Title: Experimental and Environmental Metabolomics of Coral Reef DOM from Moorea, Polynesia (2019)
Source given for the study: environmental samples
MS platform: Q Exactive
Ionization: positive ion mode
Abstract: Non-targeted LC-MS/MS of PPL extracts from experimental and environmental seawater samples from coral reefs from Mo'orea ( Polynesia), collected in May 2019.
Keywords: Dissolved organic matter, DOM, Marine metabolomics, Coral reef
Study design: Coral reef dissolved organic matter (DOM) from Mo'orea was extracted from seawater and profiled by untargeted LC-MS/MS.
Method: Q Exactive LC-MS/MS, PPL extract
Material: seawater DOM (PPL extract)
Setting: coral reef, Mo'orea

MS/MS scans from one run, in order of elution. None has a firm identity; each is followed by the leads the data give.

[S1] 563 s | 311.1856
# very strong (>60%)
209.117 [C12H17O3+ loss of C5H10O2],237.112 [C13H17O4+ loss of C4H10O]
# medium (5-25%)
103.075 [C5H11O2+],153.055 [C8H9O3+ loss of C9H18O2],255.123 [C13H19O5+ loss of C4H8],293.175 [C17H25O4+ loss of H2O]
# weak (<5%)
111.044 [C6H7O2+],181.050 [C9H9O4+ loss of C8H18O],181.122,191.107 [C12H15O2+ loss of C5H12O3],199.074,311.185 [C17H27O5+ (precursor)]
Call: Likely formula C17H26O5 ([M+H]+, ion C17H27O5+). Estimated probability 0.83.

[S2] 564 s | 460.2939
# very strong (>60%)
89.060 [C4H9O2+],363.311 [C20H43O5+ loss of H3NO3S]
# strong (25-60%)
133.086 [C6H13O3+],195.123 [C8H19O5+]
# medium (5-25%)
85.101 [C6H13+],107.070 [C4H11O3+],151.097 [C6H15O4+],177.113 [C8H17O4+]
# weak (<5%)
95.086,97.101,107.086,119.086,121.101,153.091,169.123,257.248 [C16H33O2+]
Call: [M+NH4]+ of C20H42O8S; probably CCCCCCCCCCCCOCCOCCOCCOCCOS(=O)(=O)O or a near isomer. Likely class: Organic sulfuric acids and derivatives. Estimated probability 0.75.
Candidates for C20H42O8S [M+NH4]+, with the chance of each: CCCCCCCCCCCCOCCOCCOCCOCCOS(=O)(=O)O: 0.75; something else: 0.25

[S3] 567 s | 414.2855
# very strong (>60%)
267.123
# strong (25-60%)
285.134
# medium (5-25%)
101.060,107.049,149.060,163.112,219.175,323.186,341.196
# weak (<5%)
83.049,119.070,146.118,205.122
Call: The ion is C22H40NO6+. Much of the strong signal is not assigned to this ion.

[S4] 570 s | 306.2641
# very strong (>60%)
145.122 [C8H17O2+ loss of C8H19NO2]
# medium (5-25%)
81.070 [C6H9+],95.086 [C7H11+],107.086 [C8H11+ loss of C8H25NO4],109.101 [C8H13+ loss of C8H23NO4],123.117 [C9H15+ loss of C7H21NO4],229.159,265.162,271.169,288.202,289.180,289.236
# weak (<5%)
83.086 [C6H11+],97.101 [C7H13+],115.039 [C5H7O3+ loss of C11H29NO],119.086 [C9H11+ loss of C7H25NO4],121.102 [C9H13+ loss of C7H23NO4],137.133 [C10H17+ loss of C6H19NO4],171.118,189.128,229.123,243.173,288.167,289.145
Call: Tentative composition C16H36NO4+. Estimated probability 0.67.

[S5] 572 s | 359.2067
# very strong (>60%)
129.018 [C5H5O4+],157.013 [C6H5O5+]
# strong (25-60%)
139.003,185.081 [C9H13O4+ loss of C9H18O3]
# medium (5-25%)
81.070 [C6H9+],93.070 [C7H9+],95.086 [C7H11+],105.070 [C8H9+],107.086 [C8H11+],109.065 [C7H9O+],109.101 [C8H13+],119.086 [C9H11+],121.101 [C9H13+],131.086 [C10H11+],133.101 [C10H13+],143.086 [C11H11+],145.101 [C11H13+],157.101 [C12H13+],159.117 [C12H15+],173.096 [C12H13O+ loss of C6H18O6],183.065 [C9H11O4+ loss of C9H20O3],213.075 [C10H13O5+ loss of C8H18O2],225.128 [C16H17O+ loss of C2H14O6],281.154,299.164,327.160,341.210,341.304
Call: Likely formula C18H30O7 ([M+H]+, ion C18H31O7+). Likely class: Carboxylic acids and derivatives. Estimated probability 0.88.

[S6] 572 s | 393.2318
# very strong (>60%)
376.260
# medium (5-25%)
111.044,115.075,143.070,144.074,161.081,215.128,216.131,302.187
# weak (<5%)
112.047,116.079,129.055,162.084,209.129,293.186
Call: The ion is C18H34NO8+. What was isolated is the M+1 isotope of that ion.

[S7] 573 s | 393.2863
# very strong (>60%)
376.260 [C21H34N3O3+ loss of NH3]
# medium (5-25%)
111.044 [C6H7O2+],112.047,115.076 [C6H11O2+],129.055 [C6H9O3+],143.070 [C7H11O3+],144.074,161.081,162.084,215.128,216.132,302.187
# weak (<5%)
83.049,116.079,130.058,184.105,293.186
Call: Tentative composition C21H37N4O3+. This scan alone may not settle the call. Estimated probability 0.82.

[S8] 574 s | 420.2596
# very strong (>60%)
81.070 [C6H9+],93.070 [C7H9+],107.086 [C8H11+],385.199,403.212
# strong (25-60%)
83.049 [C5H7O+],91.054 [C7H7+],95.086 [C7H11+],105.070 [C8H9+],109.101 [C8H13+],111.044 [C6H7O2+],119.086 [C9H11+],121.101 [C9H13+],131.086 [C10H11+],133.101 [C10H13+],135.080 [C9H11O+],135.117 [C10H15+],145.101 [C11H13+],149.096 [C10H13O+],156.033,159.117 [C12H15+],171.116 [C13H15+],297.186,325.181,339.196,357.207,371.186,385.240
Call: Likely formula C20H34O8 ([M+NH4]+, ion C20H38NO8+). This scan alone may not settle the call. Estimated probability 0.78.

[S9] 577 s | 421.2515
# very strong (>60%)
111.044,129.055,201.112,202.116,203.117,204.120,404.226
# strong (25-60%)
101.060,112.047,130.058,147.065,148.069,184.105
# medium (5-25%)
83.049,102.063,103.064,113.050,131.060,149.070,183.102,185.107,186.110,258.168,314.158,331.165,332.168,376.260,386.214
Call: Likely magnesium adduct ion: MgC18H39NO8+. Estimated probability 0.69.

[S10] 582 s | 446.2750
# very strong (>60%)
112.112,201.112 [C10H17O4+]
# strong (25-60%)
81.070 [C6H9+],85.065 [C5H9O+],91.054 [C7H7+],93.070 [C7H9+],95.086 [C7H11+],99.044 [C5H7O2+],105.034 [C7H5O+],105.070 [C8H9+],107.086 [C8H11+],109.065 [C7H9O+],109.101 [C8H13+],111.044 [C6H7O2+],117.070 [C9H9+],119.086 [C9H11+],121.102 [C9H13+],129.055 [C6H9O3+],133.101 [C10H13+],145.101 [C11H13+],149.096 [C10H13O+],173.133 [C13H17+],195.120,401.221,411.215,428.323,429.232,446.275 [C22H40NO8+ (precursor)]
Call: The ion is C22H40NO8+. This scan alone may not settle the call. Estimated probability 0.96.

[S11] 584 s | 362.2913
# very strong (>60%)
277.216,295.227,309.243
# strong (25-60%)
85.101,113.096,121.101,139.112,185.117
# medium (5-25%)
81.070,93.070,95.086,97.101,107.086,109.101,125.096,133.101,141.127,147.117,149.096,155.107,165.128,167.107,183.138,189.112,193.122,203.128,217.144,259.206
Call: Low-mass fragments fit 155.107 C9H15O2+, 149.096 C10H13O+, 147.117 C11H15+, 141.127 C9H17O+, 139.112 C9H15O+, 133.101 C10H13+, 125.096 C8H13O+, 121.101 C9H13+, 113.096 C7H13O+, 109.101 C8H13+, 107.086 C8H11+, 97.101 C7H13+, 95.086 C7H11+, 93.070 C7H9+, 85.101 C6H13+, 81.070 C6H9+. Ranked ion formulas (unconfirmed): C19H40NO5+ (100% of fragment height).

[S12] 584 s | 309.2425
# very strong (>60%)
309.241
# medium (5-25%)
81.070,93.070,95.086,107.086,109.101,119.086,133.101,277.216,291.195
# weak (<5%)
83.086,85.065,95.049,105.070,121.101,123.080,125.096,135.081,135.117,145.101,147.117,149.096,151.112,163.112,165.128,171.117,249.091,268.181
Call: Neutral losses: CH4O to 277.216. Ranked ion formulas (unconfirmed): C19H33O3+ (82% of fragment height). Assuming C19H33O3+: assigned ions: 277.216 C18H29O2+, 165.128 C11H17O+, 163.112 C11H15O+, 151.112 C10H15O+, 149.096 C10H13O+, 147.117 C11H15+, 145.101 C11H13+, 135.117 C10H15+, 135.081 C9H11O+, 133.101 C10H13+, 125.096 C8H13O+, 123.080 C8H11O+, 121.101 C9H13+, 119.086 C9H11+, 109.101 C8H13+, 107.086 C8H11+, 105.070 C8H9+, 95.086 C7H11+, 95.049 C6H7O+, 93.070 C7H9+, 85.065 C5H9O+, 83.086 C6H11+, 81.070 C6H9+. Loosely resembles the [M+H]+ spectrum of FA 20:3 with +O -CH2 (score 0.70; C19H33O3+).

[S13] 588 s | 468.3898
# very strong (>60%)
89.060
# strong (25-60%)
133.086
# medium (5-25%)
85.101 [C6H13+],104.107,177.112,184.073,257.248 [C16H33O2+],283.175 [C12H27O7+ loss of C12H27N],451.363 [C24H51O7+ loss of NH3]
# weak (<5%)
81.070,83.086,86.097,87.044,93.070,95.086,97.101 [C7H13+],101.060,109.101,111.117,117.091,119.086,195.122,239.149,301.274,468.386 [C24H54NO7+ (precursor)]
Call: Likely formula C24H50O7 ([M+NH4]+, ion C24H54NO7+). Likely class: Organooxygen compounds. Estimated probability 0.80.
Candidates for C24H50O7 [M+NH4]+, with the chance of each: Hexaethylene glycol monododecyl ether, CCCCCCCCCCCCOCCOCCOCCOCCOCCOCCO: 0.38; CCCCCCCCCCC(C)OCCOCCOCCOCCOCCOCCO (in silico): 0.05; something else: 0.57

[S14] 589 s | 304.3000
# very strong (>60%)
304.300 [C21H38N+ (precursor)]
# strong (25-60%)
91.054 [C7H7+]
# medium (5-25%)
212.237 [C14H30N+ loss of C7H8]
Call: [M]+ of C21H38N: Benzododecinium, CCCCCCCCCCCC[N+](C)(C)Cc1ccccc1, or an isomer much like it. Likely class: Benzene and substituted derivatives. Estimated probability 0.97.
Candidates for C21H38N [M]+, with the chance of each: Benzododecinium, CCCCCCCCCCCC[N+](C)(C)Cc1ccccc1: 0.97; something else: 0.03

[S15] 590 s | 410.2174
# very strong (>60%)
199.112 [C14H15O+],227.107
# strong (25-60%)
119.086 [C9H11+],171.117 [C13H15+],245.117 [C15H17O3+ loss of C6H15NO4]
# medium (5-25%)
143.086 [C11H11+],145.101 [C11H13+],156.094,157.101 [C12H13+],169.101 [C13H13+],181.101 [C14H13+],183.117 [C14H15+],185.096 [C13H13O+],209.096 [C15H13O+],217.123 [C14H17O2+ loss of C7H15NO5]
# weak (<5%)
81.070,93.070,95.086,107.086,133.101,149.096 [C10H13O+],155.086,157.086,159.081,168.093,184.089,197.097,392.332
Call: Likely formula C21H28O7 ([M+NH4]+, ion C21H32NO7+). Estimated probability 1.00.
